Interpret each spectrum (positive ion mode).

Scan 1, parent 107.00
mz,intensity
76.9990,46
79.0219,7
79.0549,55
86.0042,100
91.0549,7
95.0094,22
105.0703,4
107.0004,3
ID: Not annotated. It comes off at 0.6 min.

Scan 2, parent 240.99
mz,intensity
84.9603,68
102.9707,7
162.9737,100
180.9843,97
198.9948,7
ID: Reads as inorganic or metal-containing ion. It comes off at 0.5 min.

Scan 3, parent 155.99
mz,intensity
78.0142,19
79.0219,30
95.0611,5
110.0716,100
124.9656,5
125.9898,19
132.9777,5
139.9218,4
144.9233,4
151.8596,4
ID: Reads as inorganic or metal-containing ion. A better scan would help confirm this. It comes off at 0.6 min.

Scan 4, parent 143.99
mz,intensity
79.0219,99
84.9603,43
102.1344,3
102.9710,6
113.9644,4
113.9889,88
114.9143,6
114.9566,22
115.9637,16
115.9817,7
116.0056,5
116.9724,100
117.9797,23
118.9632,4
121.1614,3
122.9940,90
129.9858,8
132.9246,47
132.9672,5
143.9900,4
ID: Reads as inorganic or metal-containing ion. It comes off at 0.7 min.

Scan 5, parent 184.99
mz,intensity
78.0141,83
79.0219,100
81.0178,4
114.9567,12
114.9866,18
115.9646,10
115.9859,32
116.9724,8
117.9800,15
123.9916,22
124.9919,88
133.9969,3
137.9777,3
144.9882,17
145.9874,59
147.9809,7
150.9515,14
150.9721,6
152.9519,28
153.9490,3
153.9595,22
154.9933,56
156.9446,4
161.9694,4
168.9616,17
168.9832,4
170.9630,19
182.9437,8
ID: Reads as inorganic or metal-containing ion. A better scan would help confirm this. It comes off at 0.6 min.

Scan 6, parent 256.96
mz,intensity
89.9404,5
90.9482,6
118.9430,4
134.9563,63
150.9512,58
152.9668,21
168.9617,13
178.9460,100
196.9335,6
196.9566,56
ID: Reads as inorganic or metal-containing ion. It comes off at 0.5 min.

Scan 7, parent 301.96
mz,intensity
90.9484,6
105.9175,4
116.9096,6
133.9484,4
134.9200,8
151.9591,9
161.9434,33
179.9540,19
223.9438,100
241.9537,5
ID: Reads as inorganic or metal-containing ion. It comes off at 0.7 min.

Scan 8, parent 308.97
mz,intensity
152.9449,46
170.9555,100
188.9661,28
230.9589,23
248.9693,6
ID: Reads as inorganic or metal-containing ion. It comes off at 0.6 min.

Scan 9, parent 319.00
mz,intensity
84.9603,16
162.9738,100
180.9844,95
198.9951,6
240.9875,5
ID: Reads as inorganic or metal-containing ion. It comes off at 0.7 min.

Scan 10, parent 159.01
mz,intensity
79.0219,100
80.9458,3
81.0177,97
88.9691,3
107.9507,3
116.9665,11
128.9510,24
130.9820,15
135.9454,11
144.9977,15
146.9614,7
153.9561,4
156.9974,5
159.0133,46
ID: Reads as inorganic or metal-containing ion. It comes off at 0.6 min.

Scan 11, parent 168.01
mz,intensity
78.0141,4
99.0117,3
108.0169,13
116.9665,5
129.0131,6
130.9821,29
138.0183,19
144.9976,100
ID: Reads as inorganic or metal-containing ion. It comes off at 0.6 min.

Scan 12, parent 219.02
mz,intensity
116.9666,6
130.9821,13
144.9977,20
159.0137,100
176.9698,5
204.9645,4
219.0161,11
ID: Probably not a sample metabolite as such: calcium adduct ion, CaC9H9NO3+. It comes off at 0.6 min.

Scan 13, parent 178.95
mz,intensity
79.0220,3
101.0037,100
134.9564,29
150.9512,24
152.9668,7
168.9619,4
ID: Reads as inorganic or metal-containing ion. It comes off at 0.7 min.

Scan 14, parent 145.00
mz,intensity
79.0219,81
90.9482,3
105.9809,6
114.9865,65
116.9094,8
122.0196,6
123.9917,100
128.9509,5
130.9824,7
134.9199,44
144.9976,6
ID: Reads as inorganic or metal-containing ion. It comes off at 0.7 min.

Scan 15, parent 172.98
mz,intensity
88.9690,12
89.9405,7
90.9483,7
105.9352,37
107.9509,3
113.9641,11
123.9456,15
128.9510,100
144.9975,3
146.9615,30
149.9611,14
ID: Reads as inorganic or metal-containing ion. It comes off at 0.7 min.

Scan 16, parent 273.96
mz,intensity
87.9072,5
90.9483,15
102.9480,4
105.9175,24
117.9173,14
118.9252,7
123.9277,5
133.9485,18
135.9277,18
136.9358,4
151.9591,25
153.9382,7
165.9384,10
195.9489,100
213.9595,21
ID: Reads as inorganic or metal-containing ion. It comes off at 0.7 min.

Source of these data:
Instrument: Q Exactive
Preparation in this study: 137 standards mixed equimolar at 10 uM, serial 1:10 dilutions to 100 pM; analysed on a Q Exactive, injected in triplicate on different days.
Dose: 10 nM
Method: Q Exactive
Run type: standard
Material: mixture of 137 standard compounds
Data set: 137 Standarts QE No Background
Keywords: Calibration Curve, 137 Standards
